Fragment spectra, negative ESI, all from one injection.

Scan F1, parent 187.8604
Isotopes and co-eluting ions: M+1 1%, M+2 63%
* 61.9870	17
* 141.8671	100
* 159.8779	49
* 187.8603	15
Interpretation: Likely inorganic or metal-containing ion. (p = 0.80). Elutes at 811 s. Collision energy 30.

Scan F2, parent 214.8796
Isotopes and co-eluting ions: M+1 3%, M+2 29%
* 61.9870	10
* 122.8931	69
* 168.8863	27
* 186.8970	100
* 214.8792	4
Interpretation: Likely inorganic or metal-containing ion. (p = 0.80). Elutes at 812 s. Collision energy 30.

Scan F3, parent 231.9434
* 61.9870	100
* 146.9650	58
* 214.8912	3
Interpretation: Probably not a sample metabolite as such: salt cluster ion, N3O9Na2-. (p = 0.97). Elutes at 813 s. Collision energy 30.

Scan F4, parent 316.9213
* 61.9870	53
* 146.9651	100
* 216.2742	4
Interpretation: Probably not a sample metabolite as such: salt cluster ion, N4O12Na3-. (p = 0.91). Elutes at 813 s. Collision energy 30.

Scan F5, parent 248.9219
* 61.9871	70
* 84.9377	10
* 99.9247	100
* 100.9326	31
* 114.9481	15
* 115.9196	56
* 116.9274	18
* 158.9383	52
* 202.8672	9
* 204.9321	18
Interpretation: Likely inorganic or metal-containing ion. (p = 0.80). Elutes at 813 s. Collision energy 30.

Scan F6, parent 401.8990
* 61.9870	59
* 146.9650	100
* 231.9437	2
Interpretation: Probably not a sample metabolite as such: salt cluster ion, N5O15Na4-. (p = 0.97). Elutes at 814 s. Collision energy 30.

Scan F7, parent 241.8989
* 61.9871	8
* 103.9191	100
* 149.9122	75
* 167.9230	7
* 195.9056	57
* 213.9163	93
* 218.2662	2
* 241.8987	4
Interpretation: Likely inorganic or metal-containing ion. (p = 0.80). Elutes at 814 s. Collision energy 30.

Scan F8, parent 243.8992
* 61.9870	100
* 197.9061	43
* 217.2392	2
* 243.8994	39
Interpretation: Likely inorganic or metal-containing ion. A better scan would help confirm this. (p = 0.78). Elutes at 814 s. Collision energy 30.

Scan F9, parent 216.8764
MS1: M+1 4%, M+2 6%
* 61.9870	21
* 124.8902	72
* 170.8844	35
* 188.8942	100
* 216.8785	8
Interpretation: Likely inorganic or metal-containing ion. (p = 0.80). Elutes at 814 s. Collision energy 30.

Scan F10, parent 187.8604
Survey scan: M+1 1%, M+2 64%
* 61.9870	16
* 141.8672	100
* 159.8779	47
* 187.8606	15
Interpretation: Likely inorganic or metal-containing ion. (p = 0.80). Elutes at 815 s. Collision energy 30.

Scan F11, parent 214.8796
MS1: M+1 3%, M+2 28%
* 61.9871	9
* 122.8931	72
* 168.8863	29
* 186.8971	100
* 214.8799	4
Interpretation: Likely inorganic or metal-containing ion. (p = 0.80). Elutes at 815 s. Collision energy 30.

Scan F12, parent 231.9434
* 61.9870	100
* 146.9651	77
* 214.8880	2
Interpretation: Probably not a sample metabolite as such: salt cluster ion, N3O9Na2-. (p = 0.97). Elutes at 816 s. Collision energy 30.

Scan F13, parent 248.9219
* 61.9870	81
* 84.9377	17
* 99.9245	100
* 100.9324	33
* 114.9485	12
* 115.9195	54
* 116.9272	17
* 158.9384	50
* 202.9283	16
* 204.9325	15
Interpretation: Likely inorganic or metal-containing ion. (p = 0.80). Elutes at 816 s. Collision energy 30.

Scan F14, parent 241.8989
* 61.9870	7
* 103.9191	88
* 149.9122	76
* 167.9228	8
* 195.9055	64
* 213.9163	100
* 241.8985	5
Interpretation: Likely inorganic or metal-containing ion. (p = 0.80). Elutes at 817 s. Collision energy 30.

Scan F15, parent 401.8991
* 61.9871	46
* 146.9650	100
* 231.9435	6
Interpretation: Probably not a sample metabolite as such: salt cluster ion, N5O15Na4-. (p = 0.97). Elutes at 817 s. Collision energy 30.

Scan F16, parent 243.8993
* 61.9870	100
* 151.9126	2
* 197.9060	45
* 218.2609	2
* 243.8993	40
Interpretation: Likely inorganic or metal-containing ion. A better scan would help confirm this. (p = 0.78). Elutes at 817 s. Collision energy 30.

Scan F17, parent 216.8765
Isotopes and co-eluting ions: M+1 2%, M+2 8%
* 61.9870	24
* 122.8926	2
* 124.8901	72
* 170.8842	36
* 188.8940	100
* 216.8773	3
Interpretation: Likely inorganic or metal-containing ion. (p = 0.80). Elutes at 817 s. Collision energy 30.

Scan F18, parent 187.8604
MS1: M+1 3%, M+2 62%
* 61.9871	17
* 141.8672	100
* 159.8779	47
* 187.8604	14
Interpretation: Likely inorganic or metal-containing ion. (p = 0.80). Elutes at 818 s. Collision energy 30.

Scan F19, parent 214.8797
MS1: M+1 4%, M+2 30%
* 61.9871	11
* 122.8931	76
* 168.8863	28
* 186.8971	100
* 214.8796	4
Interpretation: Likely inorganic or metal-containing ion. (p = 0.80). Elutes at 819 s. Collision energy 30.

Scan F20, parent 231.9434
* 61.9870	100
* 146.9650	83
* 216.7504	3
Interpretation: Probably not a sample metabolite as such: salt cluster ion, N3O9Na2-. (p = 0.97). Elutes at 819 s. Collision energy 30.

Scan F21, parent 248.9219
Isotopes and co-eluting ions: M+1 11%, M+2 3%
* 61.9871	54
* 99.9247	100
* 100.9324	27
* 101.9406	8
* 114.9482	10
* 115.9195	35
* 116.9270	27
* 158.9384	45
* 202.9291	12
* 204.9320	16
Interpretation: Likely inorganic or metal-containing ion. (p = 0.80). Elutes at 820 s. Collision energy 30.

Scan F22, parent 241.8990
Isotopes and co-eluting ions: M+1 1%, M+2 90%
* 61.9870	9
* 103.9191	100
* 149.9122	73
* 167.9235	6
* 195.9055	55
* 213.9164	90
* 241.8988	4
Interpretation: Likely inorganic or metal-containing ion. (p = 0.80). Elutes at 820 s. Collision energy 30.

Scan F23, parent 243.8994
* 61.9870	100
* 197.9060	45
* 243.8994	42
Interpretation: Likely inorganic or metal-containing ion. A better scan would help confirm this. (p = 0.78). Elutes at 820 s. Collision energy 30.

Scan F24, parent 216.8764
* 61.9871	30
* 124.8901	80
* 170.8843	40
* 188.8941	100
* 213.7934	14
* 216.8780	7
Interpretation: Likely inorganic or metal-containing ion. (p = 0.80). Elutes at 821 s. Collision energy 30.

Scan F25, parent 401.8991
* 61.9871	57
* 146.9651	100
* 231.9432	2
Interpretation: Probably not a sample metabolite as such: salt cluster ion, N5O15Na4-. (p = 0.97). Elutes at 821 s. Collision energy 30.

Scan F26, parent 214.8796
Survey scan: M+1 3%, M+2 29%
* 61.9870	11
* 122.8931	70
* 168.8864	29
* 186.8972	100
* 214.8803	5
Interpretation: Likely inorganic or metal-containing ion. (p = 0.80). Elutes at 822 s. Collision energy 30.

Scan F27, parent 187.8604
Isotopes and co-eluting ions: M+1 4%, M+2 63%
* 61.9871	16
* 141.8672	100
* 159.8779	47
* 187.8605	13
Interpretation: Likely inorganic or metal-containing ion. (p = 0.80). Elutes at 822 s. Collision energy 30.

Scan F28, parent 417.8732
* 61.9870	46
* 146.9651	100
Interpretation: Likely inorganic or metal-containing ion. (p = 0.65). Elutes at 823 s. Collision energy 30.

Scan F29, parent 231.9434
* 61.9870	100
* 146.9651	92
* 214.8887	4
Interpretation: Probably not a sample metabolite as such: salt cluster ion, N3O9Na2-. (p = 0.97). Elutes at 823 s. Collision energy 30.

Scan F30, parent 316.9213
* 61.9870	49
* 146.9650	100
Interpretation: Probably not a sample metabolite as such: salt cluster ion, N4O12Na3-. A better scan would help confirm this. (p = 0.91). Elutes at 823 s. Collision energy 30.

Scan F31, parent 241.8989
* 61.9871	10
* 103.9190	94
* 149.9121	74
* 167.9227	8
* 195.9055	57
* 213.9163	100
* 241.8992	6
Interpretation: Likely inorganic or metal-containing ion. (p = 0.80). Elutes at 823 s. Collision energy 30.

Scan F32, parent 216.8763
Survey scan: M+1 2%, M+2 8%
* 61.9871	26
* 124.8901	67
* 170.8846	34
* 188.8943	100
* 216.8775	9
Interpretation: Likely inorganic or metal-containing ion. (p = 0.80). Elutes at 824 s. Collision energy 30.

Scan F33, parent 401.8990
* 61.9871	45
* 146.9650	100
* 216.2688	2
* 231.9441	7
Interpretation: Probably not a sample metabolite as such: salt cluster ion, N5O15Na4-. (p = 0.97). Elutes at 824 s. Collision energy 30.

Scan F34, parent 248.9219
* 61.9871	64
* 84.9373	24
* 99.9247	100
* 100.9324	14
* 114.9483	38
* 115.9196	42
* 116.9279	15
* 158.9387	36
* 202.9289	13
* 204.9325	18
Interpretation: Likely inorganic or metal-containing ion. (p = 0.80). Elutes at 825 s. Collision energy 30.

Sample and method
Organism or sample type: Arabidopsis thaliana
MS platform: Thermo Q Exactive HF hybrid Orbitrap
Preparation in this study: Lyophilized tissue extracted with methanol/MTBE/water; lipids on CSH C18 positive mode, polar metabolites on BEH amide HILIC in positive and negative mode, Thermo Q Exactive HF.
Method: HILIC amide, negative mode
Material: plant tissue
Project: Arabidopsis Nit1 knockout metabolomics
Accession: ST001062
